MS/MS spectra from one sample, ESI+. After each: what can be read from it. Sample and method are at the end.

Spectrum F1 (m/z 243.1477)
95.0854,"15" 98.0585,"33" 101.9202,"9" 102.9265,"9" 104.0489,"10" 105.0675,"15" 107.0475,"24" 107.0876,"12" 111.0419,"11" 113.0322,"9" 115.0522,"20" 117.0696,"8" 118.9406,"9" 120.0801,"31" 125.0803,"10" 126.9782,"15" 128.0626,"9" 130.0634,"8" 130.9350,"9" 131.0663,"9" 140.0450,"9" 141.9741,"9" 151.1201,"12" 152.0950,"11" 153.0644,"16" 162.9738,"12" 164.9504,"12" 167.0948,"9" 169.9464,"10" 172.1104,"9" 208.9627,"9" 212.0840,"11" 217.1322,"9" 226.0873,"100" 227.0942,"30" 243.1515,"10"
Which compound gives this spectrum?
Ion formula probably C15H19N2O+. A better scan would help confirm this. Some main peaks are unassigned, so the spectrum may be mixed. tR 521 s.

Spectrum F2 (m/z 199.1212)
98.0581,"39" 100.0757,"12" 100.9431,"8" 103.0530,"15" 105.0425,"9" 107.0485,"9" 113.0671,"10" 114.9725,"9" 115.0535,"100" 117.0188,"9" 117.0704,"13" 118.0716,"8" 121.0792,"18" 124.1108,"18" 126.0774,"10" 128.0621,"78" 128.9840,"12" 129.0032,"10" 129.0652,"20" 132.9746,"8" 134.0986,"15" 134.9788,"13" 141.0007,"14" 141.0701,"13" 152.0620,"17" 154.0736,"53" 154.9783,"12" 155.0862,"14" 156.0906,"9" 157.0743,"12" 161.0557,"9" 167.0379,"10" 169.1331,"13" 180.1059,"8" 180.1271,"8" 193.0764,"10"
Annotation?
Ion formula probably C13H15N2+. tR 521 s.

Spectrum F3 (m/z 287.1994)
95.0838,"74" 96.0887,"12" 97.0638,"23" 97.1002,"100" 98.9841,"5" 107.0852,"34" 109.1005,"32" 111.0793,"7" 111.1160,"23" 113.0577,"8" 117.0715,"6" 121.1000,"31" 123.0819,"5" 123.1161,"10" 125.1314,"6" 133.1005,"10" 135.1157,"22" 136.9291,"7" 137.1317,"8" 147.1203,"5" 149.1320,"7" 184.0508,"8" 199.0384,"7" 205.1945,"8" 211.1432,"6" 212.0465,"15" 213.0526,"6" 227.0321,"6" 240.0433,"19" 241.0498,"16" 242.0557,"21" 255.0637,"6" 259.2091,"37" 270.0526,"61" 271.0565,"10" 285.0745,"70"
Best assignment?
Small ions: 125.1314 C9H17+, 111.1160 C8H15+, 97.1002 C7H13+. tR 522 s.

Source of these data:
Organism: Photorhabdus or Xenorhabdus
Instrument: impact
Preparation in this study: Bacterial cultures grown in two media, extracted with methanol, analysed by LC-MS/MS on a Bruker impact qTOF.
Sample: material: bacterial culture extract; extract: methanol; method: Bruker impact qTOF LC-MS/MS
Dataset: PhotoXeno Thai screen
Accession: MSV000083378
